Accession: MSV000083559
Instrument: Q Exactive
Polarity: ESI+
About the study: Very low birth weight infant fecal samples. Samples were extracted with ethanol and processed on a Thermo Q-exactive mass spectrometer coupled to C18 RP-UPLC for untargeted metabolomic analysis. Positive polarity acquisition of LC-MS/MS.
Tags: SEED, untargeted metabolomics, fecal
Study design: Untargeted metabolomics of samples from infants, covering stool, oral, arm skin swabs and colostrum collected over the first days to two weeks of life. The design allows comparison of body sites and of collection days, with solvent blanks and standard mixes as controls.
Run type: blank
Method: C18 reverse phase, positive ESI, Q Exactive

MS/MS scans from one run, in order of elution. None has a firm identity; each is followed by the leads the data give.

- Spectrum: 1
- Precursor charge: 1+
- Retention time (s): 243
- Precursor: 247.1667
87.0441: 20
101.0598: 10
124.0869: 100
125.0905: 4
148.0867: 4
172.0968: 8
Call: Possibly a dimer of the ion at 124.0869. Low-mass fragments fit 87.0441 C4H7O2+. Candidate ion formulas, none certain: C14H24NaO2+ (74% of fragment height). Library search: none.

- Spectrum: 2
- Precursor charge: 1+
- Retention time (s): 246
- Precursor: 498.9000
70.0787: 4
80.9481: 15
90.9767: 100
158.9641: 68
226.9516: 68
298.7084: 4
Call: Likely salt cluster ion: C7H3O10F6Na6+.

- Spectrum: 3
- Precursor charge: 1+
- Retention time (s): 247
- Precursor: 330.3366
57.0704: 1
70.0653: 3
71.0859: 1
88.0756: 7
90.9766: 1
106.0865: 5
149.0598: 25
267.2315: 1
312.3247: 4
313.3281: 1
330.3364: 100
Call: Ion formula C20H44NO2+; adduct and structure open.

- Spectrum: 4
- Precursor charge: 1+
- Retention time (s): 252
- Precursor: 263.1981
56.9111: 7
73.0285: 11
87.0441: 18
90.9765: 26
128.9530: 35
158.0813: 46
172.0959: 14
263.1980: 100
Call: Low-mass fragments fit 87.0441 C4H7O2+, 73.0285 C3H5O2+. Formula: undetermined. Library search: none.

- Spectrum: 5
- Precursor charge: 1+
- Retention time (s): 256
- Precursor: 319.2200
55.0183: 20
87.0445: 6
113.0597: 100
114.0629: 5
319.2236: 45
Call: Low-mass fragments fit 87.0445 C4H7O2+, 55.0183 C3H3O+. Formula: undetermined. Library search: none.

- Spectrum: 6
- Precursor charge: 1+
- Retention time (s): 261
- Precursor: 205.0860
57.0704: 10 C4H9+
87.0441: 6 C4H7O2+
113.9637: 8
131.9742: 4
149.0234: 100 C8H5O3+ (C4H8 lost)
150.0268: 10
Call: Tentatively Monobutyl phthalate, CCCCOC(=O)c1ccccc1C(=O)O (C12H14O4, [M+H-H2O]+).
Structure candidates for C12H14O4 [M+H-H2O]+, most likely first: Monobutyl phthalate, CCCCOC(=O)c1ccccc1C(=O)O, p=0.65; other, p=0.35

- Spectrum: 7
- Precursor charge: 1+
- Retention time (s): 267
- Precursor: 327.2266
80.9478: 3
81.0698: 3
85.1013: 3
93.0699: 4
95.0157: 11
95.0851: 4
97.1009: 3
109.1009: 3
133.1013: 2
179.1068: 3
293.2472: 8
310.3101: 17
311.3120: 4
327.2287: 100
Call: Low-mass fragments fit 133.1013 C10H13+, 109.1009 C8H13+, 97.1009 C7H13+, 95.0851 C7H11+, 93.0699 C7H9+, 85.1013 C6H13+, 81.0698 C6H9+. Formula: undetermined. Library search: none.

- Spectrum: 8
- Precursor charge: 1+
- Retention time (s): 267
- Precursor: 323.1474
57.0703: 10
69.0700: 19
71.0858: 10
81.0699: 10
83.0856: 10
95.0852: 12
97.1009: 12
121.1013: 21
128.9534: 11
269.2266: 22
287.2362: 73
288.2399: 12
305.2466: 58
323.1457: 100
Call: Low-mass fragments fit 121.1013 C9H13+, 97.1009 C7H13+, 95.0852 C7H11+, 83.0856 C6H11+, 81.0699 C6H9+, 71.0858 C5H11+, 69.0700 C5H9+, 57.0703 C4H9+. Formula: undetermined. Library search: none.

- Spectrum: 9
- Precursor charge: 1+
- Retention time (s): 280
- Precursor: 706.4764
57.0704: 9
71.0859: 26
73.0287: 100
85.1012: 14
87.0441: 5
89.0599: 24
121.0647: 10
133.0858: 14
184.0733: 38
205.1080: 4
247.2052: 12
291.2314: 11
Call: Low-mass fragments fit 89.0599 C4H9O2+, 87.0441 C4H7O2+, 85.1012 C6H13+, 73.0287 C3H5O2+, 71.0859 C5H11+, 57.0704 C4H9+. Commonly read as 89.0599 (polyethylene glycol unit), though other structures fit. Formula: undetermined. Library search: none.

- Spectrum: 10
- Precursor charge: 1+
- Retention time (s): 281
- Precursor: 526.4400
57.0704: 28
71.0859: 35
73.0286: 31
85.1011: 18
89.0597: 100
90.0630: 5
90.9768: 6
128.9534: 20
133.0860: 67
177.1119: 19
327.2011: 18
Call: Low-mass fragments fit 89.0597 C4H9O2+, 85.1011 C6H13+, 73.0286 C3H5O2+, 71.0859 C5H11+, 57.0704 C4H9+. Commonly read as 89.0597 (polyethylene glycol unit), though other structures fit. Formula: undetermined. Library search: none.

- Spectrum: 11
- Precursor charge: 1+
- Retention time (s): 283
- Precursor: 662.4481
71.0858: 22 C5H11+
73.0287: 100 C3H5O2+
85.1013: 19 C6H13+
87.0440: 8 C4H7O2+
89.0597: 41 C4H9O2+
90.9768: 10
121.0649: 20 C8H9O+
133.0857: 17 C6H13O3+
147.0811: 6 C10H11O+
165.0913: 6 C10H13O2+
247.2056: 7 C17H27O+
291.2317: 21 C19H31O2+
358.9504: 5
516.7361: 6
Call: C34H64NO11+; most likely C34H60O11 as [M+NH4]+. No structure assigned.
Structure candidates for C34H60O11 [M+NH4]+, most likely first: CCCCCCCCCc1ccc(OCCOCCOCCOCCOCCOCCOCCOCCOCCOC=O)cc1 (in silico), p=0.14; CCCCCCCCCc1ccc(OCCOCCOCCOCCOCCOCCOCCOCCOCCC(=O)O)cc1, p=0.13; CCCCCCCCCc1ccc(OCCOCCOCCOCCOCCOCCOCCOCCOCC(=O)OC)cc1, p=0.05; other, p=0.68

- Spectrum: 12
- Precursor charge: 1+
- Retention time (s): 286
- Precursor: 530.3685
57.0704: 12 C4H9+
64.9779: 34
71.0858: 44 C5H11+
73.0287: 100 C3H5O2+
85.1015: 10 C6H13+
89.0598: 74
121.0647: 43 C8H9O+
133.0857: 49
147.0804: 13 C10H11O+
165.0913: 23 C10H13O2+
200.9526: 23
247.2055: 11 C17H27O+
291.2321: 27 C19H31O2+
359.2076: 31 C18H31O7+
Call: [M+NH4]+ of C28H48O8; a weak lead is CCCCCCCCc1ccc(OCCOCCOCCOCCOCCOCCOCC=O)cc1 or something close to it.

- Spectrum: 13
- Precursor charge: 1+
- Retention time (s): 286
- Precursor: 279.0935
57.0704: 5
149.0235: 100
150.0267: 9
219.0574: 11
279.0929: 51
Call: Best ion formula, uncertain: C18H16OP+. The call may need more than this one scan. Some main peaks are unassigned, so the spectrum may be mixed.

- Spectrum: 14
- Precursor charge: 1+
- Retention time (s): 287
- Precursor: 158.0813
73.0287: 100 C3H5O2+ (C4H7NO lost)
86.0602: 30 C4H8NO+ (C3H4O2 lost)
87.0442: 50 C4H7O2+ (C3H5NO lost)
90.9767: 61
97.0650: 6 C6H9O+ (CH3NO2 lost)
102.0915: 16 C5H12NO+ (C2O2 lost)
112.0754: 5 C6H10NO+ (CH2O2 lost)
158.0813: 67 C7H12NO3+ (precursor)
Call: Best ion formula, uncertain: C7H12NO3+.

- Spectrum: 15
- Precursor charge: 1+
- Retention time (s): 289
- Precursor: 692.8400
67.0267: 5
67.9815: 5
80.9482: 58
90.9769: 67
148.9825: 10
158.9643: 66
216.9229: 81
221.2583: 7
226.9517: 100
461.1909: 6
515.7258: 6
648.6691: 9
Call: Likely inorganic or metal-containing ion.

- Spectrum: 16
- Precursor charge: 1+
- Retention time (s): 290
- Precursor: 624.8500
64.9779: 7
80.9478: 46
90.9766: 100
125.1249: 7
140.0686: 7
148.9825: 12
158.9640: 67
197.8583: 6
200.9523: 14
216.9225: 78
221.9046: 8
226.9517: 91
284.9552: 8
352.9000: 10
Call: Likely inorganic or metal-containing ion.

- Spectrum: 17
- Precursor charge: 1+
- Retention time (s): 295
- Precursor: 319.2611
55.0183: 17 C3H3O+
113.0597: 100 C6H9O2+
114.0629: 9
184.8883: 5
319.2604: 28 C21H35O2+ (precursor)
Call: Best ion formula, uncertain: C21H35O2+. A better scan would help confirm this.

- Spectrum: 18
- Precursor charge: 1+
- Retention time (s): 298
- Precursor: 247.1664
87.0441: 20
101.0599: 11
124.0870: 100 C6H10N3+
125.0907: 5
172.0969: 7
186.1128: 6
Call: Best ion formula, uncertain: C12H19N6+. This ion alone may not settle the call.

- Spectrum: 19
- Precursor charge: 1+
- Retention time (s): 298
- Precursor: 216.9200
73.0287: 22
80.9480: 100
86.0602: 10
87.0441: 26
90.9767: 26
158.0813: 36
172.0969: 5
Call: Formula: undetermined. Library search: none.

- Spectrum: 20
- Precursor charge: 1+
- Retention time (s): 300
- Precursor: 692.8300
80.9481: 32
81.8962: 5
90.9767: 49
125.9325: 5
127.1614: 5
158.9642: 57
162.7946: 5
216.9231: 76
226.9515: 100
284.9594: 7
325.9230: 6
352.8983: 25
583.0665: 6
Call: Likely inorganic or metal-containing ion.

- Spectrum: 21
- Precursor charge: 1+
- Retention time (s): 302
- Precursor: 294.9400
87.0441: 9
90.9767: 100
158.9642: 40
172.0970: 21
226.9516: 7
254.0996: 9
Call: Likely inorganic or metal-containing ion.

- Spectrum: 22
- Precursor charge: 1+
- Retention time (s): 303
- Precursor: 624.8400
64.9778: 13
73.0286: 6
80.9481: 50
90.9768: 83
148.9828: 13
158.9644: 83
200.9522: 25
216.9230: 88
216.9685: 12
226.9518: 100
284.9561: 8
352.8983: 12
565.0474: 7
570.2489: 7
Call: Likely inorganic or metal-containing ion.

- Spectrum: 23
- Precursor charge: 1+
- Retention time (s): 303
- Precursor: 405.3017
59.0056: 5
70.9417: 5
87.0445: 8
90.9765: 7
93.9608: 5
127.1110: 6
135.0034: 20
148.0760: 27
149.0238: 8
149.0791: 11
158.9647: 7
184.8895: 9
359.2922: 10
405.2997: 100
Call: Best ion formula, uncertain: C25H41O4+. A better scan would help confirm this.

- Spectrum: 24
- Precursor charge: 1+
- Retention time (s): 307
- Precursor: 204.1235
73.0288: 22 C3H5O2+
87.0441: 100 C4H7O2+
113.9638: 31
131.9739: 14
144.1020: 27 C7H14NO2+ (C2H4O2 lost)
149.0233: 38
158.0812: 15 C7H12NO3+ (C2H6O lost)
204.1248: 11 C9H18NO4+ (precursor)
Call: Best ion formula, uncertain: C9H18NO4+.

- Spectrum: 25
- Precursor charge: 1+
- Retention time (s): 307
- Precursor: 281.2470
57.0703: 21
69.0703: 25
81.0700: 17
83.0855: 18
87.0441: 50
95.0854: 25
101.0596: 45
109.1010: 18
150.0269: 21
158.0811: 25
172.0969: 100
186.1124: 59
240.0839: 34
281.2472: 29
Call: Ion formula C18H33O2+; adduct and structure open. A better scan would help confirm this.

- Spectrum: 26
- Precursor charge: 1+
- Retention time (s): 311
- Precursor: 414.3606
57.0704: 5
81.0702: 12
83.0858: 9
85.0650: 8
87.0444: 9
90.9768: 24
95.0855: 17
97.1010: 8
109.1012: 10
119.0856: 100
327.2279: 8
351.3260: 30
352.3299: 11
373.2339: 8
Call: Low-mass fragments fit 119.0856 C9H11+, 109.1012 C8H13+, 97.1010 C7H13+, 95.0855 C7H11+, 87.0444 C4H7O2+, 83.0858 C6H11+, 81.0702 C6H9+, 57.0704 C4H9+. Candidate ion formulas, none certain: C24H48NO4+ (70% of fragment height). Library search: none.

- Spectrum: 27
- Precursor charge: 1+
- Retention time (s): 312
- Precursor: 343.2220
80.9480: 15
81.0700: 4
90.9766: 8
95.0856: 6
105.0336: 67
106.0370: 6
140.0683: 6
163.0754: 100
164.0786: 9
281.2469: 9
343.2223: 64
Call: Low-mass fragments fit 95.0856 C7H11+. Candidate ion formulas, none certain: C17H31N2O5+ (73% of fragment height). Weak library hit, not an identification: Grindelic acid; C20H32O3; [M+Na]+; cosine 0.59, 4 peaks.

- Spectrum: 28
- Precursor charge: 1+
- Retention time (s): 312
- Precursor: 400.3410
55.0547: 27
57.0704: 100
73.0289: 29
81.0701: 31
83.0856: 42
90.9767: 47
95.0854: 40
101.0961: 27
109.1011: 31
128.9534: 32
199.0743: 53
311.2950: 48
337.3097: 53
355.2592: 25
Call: Low-mass fragments fit 109.1011 C8H13+, 95.0854 C7H11+, 83.0856 C6H11+, 81.0701 C6H9+, 73.0289 C3H5O2+, 57.0704 C4H9+, 55.0547 C4H7+. Formula: undetermined. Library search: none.

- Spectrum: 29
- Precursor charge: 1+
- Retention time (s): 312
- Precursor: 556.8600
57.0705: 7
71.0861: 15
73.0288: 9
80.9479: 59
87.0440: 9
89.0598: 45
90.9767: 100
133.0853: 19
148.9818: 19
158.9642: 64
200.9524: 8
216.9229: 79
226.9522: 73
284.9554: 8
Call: Likely inorganic or metal-containing ion.
